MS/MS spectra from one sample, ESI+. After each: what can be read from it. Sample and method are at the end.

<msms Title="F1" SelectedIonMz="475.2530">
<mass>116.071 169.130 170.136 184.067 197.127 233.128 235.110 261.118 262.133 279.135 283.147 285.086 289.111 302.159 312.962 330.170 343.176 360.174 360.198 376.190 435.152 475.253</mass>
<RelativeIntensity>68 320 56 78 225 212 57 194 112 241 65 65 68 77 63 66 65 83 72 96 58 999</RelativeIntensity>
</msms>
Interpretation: Likely formula C24H34N4O6 ([M+H]+, ion C24H35N4O6+). Likely class: Polypeptides. A better scan would help confirm this. Retention time: 2.5 min.
Peaks: 116.071 = C5H10NO2+ | 197.127 = C10H17N2O2+ | 233.128 = C13H17N2O2+ | 235.110 = C17H15O+ | 261.118 = C9H17N4O5+ | 283.147 = C22H19+ | 285.086 = C15H13N2O4+ | 289.111 = C10H17N4O6+ | 302.159 = C14H24NO6+ | 330.170 = C19H24NO4+ | 475.253 = C24H35N4O6+ (precursor)
Possible structures for C24H34N4O6 [M+H]+ (probability): CC(C)C(N)C(=O)N1CCCC1C(=O)NC(Cc1ccc(O)cc1)C(=O)N1CCCC1C(=O)O (in silico), p=15% | something else, p=85%

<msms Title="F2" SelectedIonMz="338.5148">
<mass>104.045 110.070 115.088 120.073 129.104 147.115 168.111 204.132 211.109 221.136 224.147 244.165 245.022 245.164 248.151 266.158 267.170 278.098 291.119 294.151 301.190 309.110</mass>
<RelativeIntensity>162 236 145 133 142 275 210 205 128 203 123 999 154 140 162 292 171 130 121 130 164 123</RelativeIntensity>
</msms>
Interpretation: Low-mass fragments fit 115.088 C5H11N2O+. Retention time: 2.5 min.

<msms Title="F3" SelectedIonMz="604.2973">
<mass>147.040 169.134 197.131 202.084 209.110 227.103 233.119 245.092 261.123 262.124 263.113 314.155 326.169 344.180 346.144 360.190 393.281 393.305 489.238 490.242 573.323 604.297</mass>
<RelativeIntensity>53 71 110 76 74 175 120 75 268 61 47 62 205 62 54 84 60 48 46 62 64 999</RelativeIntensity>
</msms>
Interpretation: Tentatively beta-casochemotide-1, CC(C)C(NC(=O)C1CCCN1C(=O)C(N)Cc1ccc(O)cc1)C(=O)NC(CCC(=O)O)C(=O)N1CCCC1C(=O)O or a related isomer (C29H41N5O9, [M+H]+). A better scan would help confirm this. Retention time: 2.5 min.
Peaks: 147.040 = C4H7N2O4+ | 169.134 = C9H17N2O+ | 197.131 = C15H17+ | 227.103 = C10H15N2O4+ | 245.092 = C13H13N2O3+ | 261.123 = C14H17N2O3+ | 489.238 = C24H33N4O7+ | 604.297 = C29H42N5O9+ (precursor)
Possible structures for C29H41N5O9 [M+H]+ (probability): beta-casochemotide-1, CC(C)C(NC(=O)C1CCCN1C(=O)C(N)Cc1ccc(O)cc1)C(=O)NC(CCC(=O)O)C(=O)N1CCCC1C(=O)O, p=64% | something else, p=36%

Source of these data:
Species: Staphylococcus aureus
Instrument: maXis
Preparation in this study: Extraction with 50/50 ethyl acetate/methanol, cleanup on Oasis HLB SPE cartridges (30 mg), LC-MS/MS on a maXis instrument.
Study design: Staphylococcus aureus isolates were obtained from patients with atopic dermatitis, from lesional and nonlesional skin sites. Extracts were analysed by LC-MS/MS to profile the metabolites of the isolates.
Run details: clinical group: atopic dermatitis; material: bacterial isolate extract; extract: ethyl acetate/methanol 50/50, SPE Oasis HLB
Study: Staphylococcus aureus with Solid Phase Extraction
